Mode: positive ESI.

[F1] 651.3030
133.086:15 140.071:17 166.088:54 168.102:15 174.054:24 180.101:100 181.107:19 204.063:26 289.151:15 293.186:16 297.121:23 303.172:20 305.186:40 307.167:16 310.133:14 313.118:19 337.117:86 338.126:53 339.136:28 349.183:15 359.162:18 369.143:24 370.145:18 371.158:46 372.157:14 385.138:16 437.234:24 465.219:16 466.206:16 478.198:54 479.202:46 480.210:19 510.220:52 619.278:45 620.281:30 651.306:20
Likely formula C34H42N4O9 ([M+H]+, ion C34H43N4O9+). Likely class: Tetrapyrroles and derivatives. Estimated probability 0.84. RT = 4.8 min.
Peak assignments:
- 140.071: C7H10NO2+
- 168.102: C9H14NO2+
- 174.054: C10H8NO2+
- 289.151: C11H21N4O5+
- 293.186: C16H25N2O3+
- 305.186: C17H25N2O3+
- 310.133: C21H16N3+
- 313.118: C17H17N2O4+
- 337.117: C19H17N2O4+
- 370.145: C24H20NO3+
- 465.219: C23H33N2O8+
- 466.206: C23H32NO9+
- 510.220: C27H32N3O7+
- 619.278: C33H39N4O8+
- 651.306: C34H43N4O9+ precursor
Candidates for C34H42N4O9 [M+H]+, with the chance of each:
- 0.17 COC(=O)C1C(=O)c2c([nH]c(CC3NC(=O)C(C)=C3CCO)c2C)C1c1[nH]c(CC2NC(=O)C(CCO)=C2C)c(C)c1CCC(=O)O (in silico)
- 0.83 something else

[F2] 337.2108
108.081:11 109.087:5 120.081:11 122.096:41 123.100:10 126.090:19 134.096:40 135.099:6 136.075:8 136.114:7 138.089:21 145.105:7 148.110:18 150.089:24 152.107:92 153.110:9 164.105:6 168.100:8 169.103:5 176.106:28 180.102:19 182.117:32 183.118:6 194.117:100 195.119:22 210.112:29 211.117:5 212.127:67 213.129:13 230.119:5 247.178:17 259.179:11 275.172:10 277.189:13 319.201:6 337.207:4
Ion formula probably C18H29N2O4+. Estimated probability 0.74. RT = 5.2 min.
Peak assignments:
- 108.081: C7H10N+
- 120.081: C8H10N+
- 122.096: C8H12N+
- 126.090: C7H12NO+
- 134.096: C9H12N+
- 136.075: C8H10NO+
- 152.107: C9H14NO+
- 164.105: C10H14NO+
- 168.100: C9H14NO2+
- 169.103: C13H13+
- 176.106: C11H14NO+
- 182.117: C10H16NO2+
- 194.117: C11H16NO2+
- 210.112: C11H16NO3+
- 212.127: C11H18NO3+
- 259.179: C16H23N2O+
- 277.189: C16H25N2O2+
- 319.201: C18H27N2O3+

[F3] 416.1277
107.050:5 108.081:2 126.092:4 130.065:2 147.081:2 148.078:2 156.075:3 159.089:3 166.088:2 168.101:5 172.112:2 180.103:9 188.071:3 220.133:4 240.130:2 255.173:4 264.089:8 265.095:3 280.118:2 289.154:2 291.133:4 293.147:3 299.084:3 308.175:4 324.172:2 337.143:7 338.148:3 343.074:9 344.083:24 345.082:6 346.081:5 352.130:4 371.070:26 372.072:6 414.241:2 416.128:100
Losses from the precursor: C2H7N to 371.070. Formula candidates: C20H22N3O5S+ 0.59. Top candidate: [M+H]+ of C20H21N3O5S. Assuming C20H22N3O5S+: main product ions: 371.070 C18H15N2O5S+, 345.082 C18H17O5S+, 344.083 C20H14N3OS+, 343.074 C17H15N2O4S+, 324.172 C19H22N3O2+, 308.175 C19H22N3O+, 299.084 C16H15N2O2S+, 291.133 C15H19N2O4+, 220.133 C13H18NO2+, 188.071 C11H10NO2+, 172.112 C12H14N+, 168.101 C9H14NO2+, 148.078 C6H14NOS+, 147.081 C10H11O+, 130.065 C9H8N+, 126.092 C7H12NO+, 108.081 C7H10N+, 107.050 C7H7O+. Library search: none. RT = 4.8 min

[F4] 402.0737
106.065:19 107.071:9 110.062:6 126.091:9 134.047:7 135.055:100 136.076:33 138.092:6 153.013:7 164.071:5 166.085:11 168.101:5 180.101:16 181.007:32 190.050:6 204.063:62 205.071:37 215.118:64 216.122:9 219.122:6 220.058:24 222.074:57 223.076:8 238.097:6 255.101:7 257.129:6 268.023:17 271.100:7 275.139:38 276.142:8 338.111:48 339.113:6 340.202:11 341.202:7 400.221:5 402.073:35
Tentatively Cc1c(OCC(F)(F)F)ccnc1CS(=O)(=O)c1nc2ccc(O)cc2[nH]1 (C16H14F3N3O4S, [M+H]+). Estimated probability 0.67. RT = 4.8 min.
Peak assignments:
- 110.062: C3H9FNO2+
- 126.091: C7H12NO+
- 166.085: C9H12NO2+
- 168.101: C9H14NO2+
- 215.118: C13H15N2O+
- 338.111: C16H15F3N3O2+
- 402.073: C16H15F3N3O4S+ precursor
Candidates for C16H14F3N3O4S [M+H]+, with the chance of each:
- 0.67 Cc1c(OCC(F)(F)F)ccnc1CS(=O)(=O)c1nc2ccc(O)cc2[nH]1
- 0.04 Cc1c(OCC(F)(F)F)cc[n+]([O-])c1CS(=O)(=O)c1nc2ccccc2[nH]1
- 0.29 something else

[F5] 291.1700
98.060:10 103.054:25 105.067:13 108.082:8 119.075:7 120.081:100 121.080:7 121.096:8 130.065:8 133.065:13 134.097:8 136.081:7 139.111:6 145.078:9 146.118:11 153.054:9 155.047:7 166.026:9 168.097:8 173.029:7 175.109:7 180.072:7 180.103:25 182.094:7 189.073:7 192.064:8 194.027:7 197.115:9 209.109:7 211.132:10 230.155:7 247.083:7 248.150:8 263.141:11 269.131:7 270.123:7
Formula candidates: C16H23N2O3+ 0.52. Top candidate: [M+H]+ of C16H22N2O3. Assuming C16H23N2O3+: fragment formulas: 263.141 C14H19N2O3+, 230.155 C15H20NO+, 211.132 C12H19O3+, 209.109 C14H13N2+, 197.115 C11H17O3+, 192.064 C10H10NO3+, 182.094 C13H12N+, 175.109 C7H15N2O3+, 153.054 C8H9O3+, 146.118 C7H16NO2+, 139.111 C9H15O+, 134.097 C9H12N+, 133.065 C9H9O+, 130.065 C9H8N+, 121.096 C4H13N2O2+, 120.081 C8H10N+, 103.054 C8H7+, 98.060 C5H8NO+. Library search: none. RT = 4.5 min

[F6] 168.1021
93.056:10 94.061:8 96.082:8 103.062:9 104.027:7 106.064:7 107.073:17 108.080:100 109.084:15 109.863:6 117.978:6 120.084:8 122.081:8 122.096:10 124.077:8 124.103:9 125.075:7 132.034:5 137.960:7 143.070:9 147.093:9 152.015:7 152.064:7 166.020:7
Likely formula C9H13NO2 ([M+H]+, ion C9H14NO2+). Estimated probability 0.82. RT = 4.6 min.
Peak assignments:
- 96.082: C6H10N+
- 106.064: C7H8N+
- 108.080: C7H10N+
- 122.096: C8H12N+
- 124.077: C7H10NO+

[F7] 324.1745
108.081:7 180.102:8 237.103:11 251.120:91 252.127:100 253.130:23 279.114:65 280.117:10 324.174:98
By mass alone: 108.081 C7H10N+. Formula candidates: C16H26N3O2S+ 0.16. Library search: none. RT = 4.7 min

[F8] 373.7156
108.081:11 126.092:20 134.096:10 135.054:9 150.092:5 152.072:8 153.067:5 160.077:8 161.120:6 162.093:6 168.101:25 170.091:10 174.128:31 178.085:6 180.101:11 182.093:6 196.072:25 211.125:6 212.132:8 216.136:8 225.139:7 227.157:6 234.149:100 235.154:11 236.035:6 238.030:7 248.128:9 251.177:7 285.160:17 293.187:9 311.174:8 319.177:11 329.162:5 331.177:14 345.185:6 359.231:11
By mass alone: 108.081 C7H10N+. Formula: undetermined. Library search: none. RT = 4.8 min

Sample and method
The study covers: Homo sapiens, Rattus norvegicus
Acquired on: maXis
Preparation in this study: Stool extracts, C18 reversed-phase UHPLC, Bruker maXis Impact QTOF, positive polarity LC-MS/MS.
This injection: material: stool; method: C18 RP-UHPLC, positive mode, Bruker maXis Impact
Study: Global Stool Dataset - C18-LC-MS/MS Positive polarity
